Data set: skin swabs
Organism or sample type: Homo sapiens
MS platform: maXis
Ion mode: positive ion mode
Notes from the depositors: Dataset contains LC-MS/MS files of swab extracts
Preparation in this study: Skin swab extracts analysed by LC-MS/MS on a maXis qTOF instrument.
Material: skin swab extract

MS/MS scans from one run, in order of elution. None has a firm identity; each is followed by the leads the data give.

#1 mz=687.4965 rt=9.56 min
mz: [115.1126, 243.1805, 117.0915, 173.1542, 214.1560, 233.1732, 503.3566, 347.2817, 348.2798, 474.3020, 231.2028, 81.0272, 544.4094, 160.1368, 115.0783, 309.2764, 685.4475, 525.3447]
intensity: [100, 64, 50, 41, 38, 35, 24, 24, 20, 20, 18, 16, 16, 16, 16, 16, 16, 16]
Formula: undetermined. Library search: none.

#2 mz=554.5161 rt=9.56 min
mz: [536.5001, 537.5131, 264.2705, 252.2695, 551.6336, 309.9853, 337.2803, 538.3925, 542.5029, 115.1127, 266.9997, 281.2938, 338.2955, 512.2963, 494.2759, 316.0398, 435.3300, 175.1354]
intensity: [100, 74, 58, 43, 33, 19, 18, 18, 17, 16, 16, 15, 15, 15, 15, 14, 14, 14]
ion: ["C34H66NO3+", null, "C18H34N+", "C17H34N+", null, null, null, null, null, "C7H15O+", null, null, null, null, null, null, null, null]
Ion C34H68NO4+, likely [M+H]+ of C34H67NO4; structure open. Class: Sphingolipids. Estimated probability 0.84.

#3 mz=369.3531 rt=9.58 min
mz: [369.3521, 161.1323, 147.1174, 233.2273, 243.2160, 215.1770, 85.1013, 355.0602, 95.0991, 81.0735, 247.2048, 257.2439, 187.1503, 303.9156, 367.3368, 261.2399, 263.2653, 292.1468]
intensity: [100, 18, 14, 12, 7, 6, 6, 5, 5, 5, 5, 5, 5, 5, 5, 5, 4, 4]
Ion formula probably C27H45+. This scan alone may not settle the call.

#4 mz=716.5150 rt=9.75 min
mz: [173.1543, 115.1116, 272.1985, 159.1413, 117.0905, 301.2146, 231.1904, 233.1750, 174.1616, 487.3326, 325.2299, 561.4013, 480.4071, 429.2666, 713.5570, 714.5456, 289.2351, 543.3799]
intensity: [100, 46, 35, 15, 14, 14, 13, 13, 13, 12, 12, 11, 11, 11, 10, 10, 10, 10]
ion: ["C10H21O2+", "C7H15O+", "C18H26NO+", null, "C6H13O2+", "C20H29O2+", null, "C12H25O4+", null, null, null, null, null, "C19H41O10+", null, null, "C16H33O4+", null]
Ion formula probably C35H74NO13+. The call may need more than this one scan. Estimated probability 0.54.

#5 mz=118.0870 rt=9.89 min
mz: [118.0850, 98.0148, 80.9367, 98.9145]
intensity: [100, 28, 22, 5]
Ion formula probably C5H12NO2+.

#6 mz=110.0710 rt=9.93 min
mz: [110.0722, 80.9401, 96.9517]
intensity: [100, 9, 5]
Ion formula probably C5H8N3+. May be an in-source fragment.
